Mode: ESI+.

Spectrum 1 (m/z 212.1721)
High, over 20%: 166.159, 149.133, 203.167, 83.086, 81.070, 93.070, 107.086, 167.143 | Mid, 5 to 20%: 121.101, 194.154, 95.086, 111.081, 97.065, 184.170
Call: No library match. No confident formula. tR 381 s.

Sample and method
Source given for the study: environmental samples
Acquired on: Q Exactive
Preparation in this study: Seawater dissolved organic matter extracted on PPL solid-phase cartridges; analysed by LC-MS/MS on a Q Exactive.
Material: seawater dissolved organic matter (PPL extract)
Setting: coastal survey (MBHUI)
Extract: PPL solid phase extraction
Data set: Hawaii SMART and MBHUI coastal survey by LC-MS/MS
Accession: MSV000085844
